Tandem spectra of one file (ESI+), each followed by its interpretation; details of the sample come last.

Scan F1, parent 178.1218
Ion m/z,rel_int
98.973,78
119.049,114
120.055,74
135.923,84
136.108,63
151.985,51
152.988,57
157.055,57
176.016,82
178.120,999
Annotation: Losses from the precursor: C3H9N to 119.049. Formula: undetermined. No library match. Elutes at 524 s.

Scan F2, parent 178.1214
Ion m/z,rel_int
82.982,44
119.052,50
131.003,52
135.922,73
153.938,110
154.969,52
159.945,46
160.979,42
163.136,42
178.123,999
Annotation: Ion formula probably C11H16NO+. This scan alone may not settle the call. Elutes at 523 s.

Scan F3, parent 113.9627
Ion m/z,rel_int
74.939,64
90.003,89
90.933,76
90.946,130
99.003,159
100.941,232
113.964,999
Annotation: Likely inorganic or metal-containing ion. Elutes at 498 s.

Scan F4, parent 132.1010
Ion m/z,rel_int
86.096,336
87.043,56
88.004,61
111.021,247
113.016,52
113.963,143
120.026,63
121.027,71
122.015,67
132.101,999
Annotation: Ion formula probably C6H14NO2+. Elutes at 514 s.

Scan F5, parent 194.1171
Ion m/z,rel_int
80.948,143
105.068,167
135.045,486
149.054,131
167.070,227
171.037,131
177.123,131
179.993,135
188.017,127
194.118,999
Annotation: Ion formula probably C11H16NO2+. Elutes at 465 s.

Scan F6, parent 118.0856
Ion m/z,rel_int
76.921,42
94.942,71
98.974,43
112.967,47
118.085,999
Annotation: Ion formula probably C5H12NO2+. This scan alone may not settle the call. Elutes at 473 s.

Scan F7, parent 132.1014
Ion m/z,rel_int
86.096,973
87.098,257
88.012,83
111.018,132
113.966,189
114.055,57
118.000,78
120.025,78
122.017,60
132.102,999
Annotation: Tentatively Leucine, CC(C)CC(N)C(=O)O or a related isomer (C6H13NO2, [M+H]+). Likely class: Carboxylic acids and derivatives. This scan alone may not settle the call. Elutes at 484 s.
Fragment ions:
  86.096 C5H12N+
  132.102 C6H14NO2+ precursor
Chance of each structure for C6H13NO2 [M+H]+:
  Leucine, CC(C)CC(N)C(=O)O 0.67
  Isoleucine, CCC(C)C(N)C(=O)O 0.04
  not listed 0.29

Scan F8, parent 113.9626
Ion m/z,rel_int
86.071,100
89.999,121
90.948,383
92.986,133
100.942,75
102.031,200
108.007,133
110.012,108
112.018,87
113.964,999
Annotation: Likely iron adduct ion: FeC2H4NO+. This scan alone may not settle the call. Elutes at 510 s.

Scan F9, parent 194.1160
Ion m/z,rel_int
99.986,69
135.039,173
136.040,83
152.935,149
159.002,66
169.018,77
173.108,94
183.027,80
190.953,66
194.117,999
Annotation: Ion formula probably C11H16NO2+. This scan alone may not settle the call. Elutes at 430 s.

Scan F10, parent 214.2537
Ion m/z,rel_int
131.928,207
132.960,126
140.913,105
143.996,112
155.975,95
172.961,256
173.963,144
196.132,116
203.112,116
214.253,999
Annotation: Ion formula probably C14H32N+. This scan alone may not settle the call. Much of the strong signal is not assigned to this ion. Elutes at 433 s.

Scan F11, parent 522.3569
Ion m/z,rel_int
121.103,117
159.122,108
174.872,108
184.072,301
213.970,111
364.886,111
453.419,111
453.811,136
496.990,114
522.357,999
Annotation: Ion formula C26H53NO7P+; adduct and structure open. This scan alone may not settle the call. Elutes at 522 s.

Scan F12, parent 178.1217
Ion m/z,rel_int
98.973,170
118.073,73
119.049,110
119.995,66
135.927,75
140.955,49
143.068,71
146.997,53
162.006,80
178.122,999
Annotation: Ion formula C11H16NO+; adduct and structure open. This scan alone may not settle the call. Elutes at 455 s.

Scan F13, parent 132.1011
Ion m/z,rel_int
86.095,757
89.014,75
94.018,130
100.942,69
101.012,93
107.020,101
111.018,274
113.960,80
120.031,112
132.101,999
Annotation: Ion formula C6H14NO2+; adduct and structure open. This scan alone may not settle the call. Elutes at 481 s.

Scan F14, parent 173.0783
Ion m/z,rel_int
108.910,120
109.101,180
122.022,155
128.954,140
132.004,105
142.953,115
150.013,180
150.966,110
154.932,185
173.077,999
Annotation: Ion formula probably C6H14NaO4+. This spectrum alone may not be enough to confirm it. Much of the strong signal is not assigned to this ion. Elutes at 506 s.

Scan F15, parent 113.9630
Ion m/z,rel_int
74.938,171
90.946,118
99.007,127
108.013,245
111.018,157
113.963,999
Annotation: Likely iron adduct ion: FeC2H4NO+. This scan alone may not settle the call. Elutes at 505 s.

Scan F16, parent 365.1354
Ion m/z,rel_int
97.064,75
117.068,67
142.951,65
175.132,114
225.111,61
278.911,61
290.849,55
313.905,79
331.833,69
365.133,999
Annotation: Ion formula C20H22NaO5+; adduct and structure open. Another ion of the same compound would help confirm this. Elutes at 525 s.

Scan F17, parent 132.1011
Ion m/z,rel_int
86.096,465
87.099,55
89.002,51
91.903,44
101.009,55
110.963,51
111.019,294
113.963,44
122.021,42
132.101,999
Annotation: Ion formula C6H14NO2+; adduct and structure open. This scan alone may not settle the call. Elutes at 513 s.

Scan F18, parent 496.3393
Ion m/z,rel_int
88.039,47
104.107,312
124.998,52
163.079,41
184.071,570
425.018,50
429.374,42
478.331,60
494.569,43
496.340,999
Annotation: Ion formula C24H51NO7P+; adduct and structure open. Elutes at 509 s.

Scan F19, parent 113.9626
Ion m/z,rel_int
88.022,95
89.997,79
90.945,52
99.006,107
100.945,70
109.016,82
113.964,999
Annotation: Likely iron adduct ion: FeC2H4NO+. This scan alone may not settle the call. Elutes at 478 s.

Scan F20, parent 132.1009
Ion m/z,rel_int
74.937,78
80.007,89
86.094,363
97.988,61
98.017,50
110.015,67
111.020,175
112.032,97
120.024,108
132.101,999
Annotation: Ion formula probably C6H14NO2+. This scan alone may not settle the call. Elutes at 483 s.

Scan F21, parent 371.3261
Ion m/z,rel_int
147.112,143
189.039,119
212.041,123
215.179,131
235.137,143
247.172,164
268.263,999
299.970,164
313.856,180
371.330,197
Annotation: Ion formula probably C21H43N2O3+. This scan alone may not settle the call. Much of the strong signal is not assigned to this ion. Elutes at 457 s.

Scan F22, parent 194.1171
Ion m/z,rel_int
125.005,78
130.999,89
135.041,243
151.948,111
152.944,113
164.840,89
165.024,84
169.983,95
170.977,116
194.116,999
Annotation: Ion formula probably C11H16NO2+. This scan alone may not settle the call. Elutes at 431 s.

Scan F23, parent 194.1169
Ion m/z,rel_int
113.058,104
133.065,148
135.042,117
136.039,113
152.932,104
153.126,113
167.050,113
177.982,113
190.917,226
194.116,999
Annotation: Likely formula C11H15NO2 ([M+H]+, ion C11H16NO2+). Elutes at 497 s.

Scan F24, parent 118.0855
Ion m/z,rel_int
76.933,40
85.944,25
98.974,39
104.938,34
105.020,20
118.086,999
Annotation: Ion formula probably C5H12NO2+. This scan alone may not settle the call. Elutes at 506 s.

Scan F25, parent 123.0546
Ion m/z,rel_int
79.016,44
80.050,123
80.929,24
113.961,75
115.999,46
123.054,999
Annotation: Likely formula C6H6N2O ([M+H]+, ion C6H7N2O+). Elutes at 470 s.

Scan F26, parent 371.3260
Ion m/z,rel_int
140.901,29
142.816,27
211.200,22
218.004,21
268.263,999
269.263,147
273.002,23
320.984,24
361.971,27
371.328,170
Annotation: Ion formula probably C21H43N2O3+. This scan alone may not settle the call. Elutes at 455 s.
Fragment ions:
  268.263 C17H34NO+
  371.328 C21H43N2O3+ precursor

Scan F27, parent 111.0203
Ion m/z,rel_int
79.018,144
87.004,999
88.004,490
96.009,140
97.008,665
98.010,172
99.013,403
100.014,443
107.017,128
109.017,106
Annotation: Formula: undetermined. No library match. Elutes at 445 s.

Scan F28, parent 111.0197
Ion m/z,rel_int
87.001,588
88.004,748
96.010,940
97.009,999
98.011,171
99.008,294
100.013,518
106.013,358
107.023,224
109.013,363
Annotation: Formula: undetermined. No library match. Elutes at 464 s.

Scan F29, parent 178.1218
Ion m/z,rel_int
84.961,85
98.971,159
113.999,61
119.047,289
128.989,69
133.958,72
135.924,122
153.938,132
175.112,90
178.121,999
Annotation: Ion formula C11H16NO+; adduct and structure open. This scan alone may not settle the call. Elutes at 458 s.

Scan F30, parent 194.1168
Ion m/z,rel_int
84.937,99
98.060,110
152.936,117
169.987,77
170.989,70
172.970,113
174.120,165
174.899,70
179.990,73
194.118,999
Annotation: Ion formula probably C11H16NO2+. This scan alone may not settle the call. Elutes at 496 s.

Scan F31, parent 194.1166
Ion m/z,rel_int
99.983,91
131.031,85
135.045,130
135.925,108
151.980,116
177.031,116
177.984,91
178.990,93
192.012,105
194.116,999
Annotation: Ion formula probably C11H16NO2+. This scan alone may not settle the call. Elutes at 464 s.

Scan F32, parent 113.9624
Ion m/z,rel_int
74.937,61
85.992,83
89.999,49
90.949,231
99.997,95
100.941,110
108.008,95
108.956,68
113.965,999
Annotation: Likely inorganic or metal-containing ion. This scan alone may not settle the call. Elutes at 522 s.

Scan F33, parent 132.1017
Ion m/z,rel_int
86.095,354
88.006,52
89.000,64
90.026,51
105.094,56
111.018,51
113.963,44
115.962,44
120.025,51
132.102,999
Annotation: Likely formula C6H13NO2 ([M+H]+, ion C6H14NO2+). Elutes at 515 s.

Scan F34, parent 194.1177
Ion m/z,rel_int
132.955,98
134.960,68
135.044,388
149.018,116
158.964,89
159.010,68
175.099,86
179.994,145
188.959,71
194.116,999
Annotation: Likely formula C11H15NO2 ([M+H]+, ion C11H16NO2+). Elutes at 463 s.

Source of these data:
Mass spectrometer: maXis
Preparation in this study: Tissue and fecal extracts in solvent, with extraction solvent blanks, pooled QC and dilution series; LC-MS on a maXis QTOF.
Run details: run type: pooled QC
Project: CalTech murine model autism study
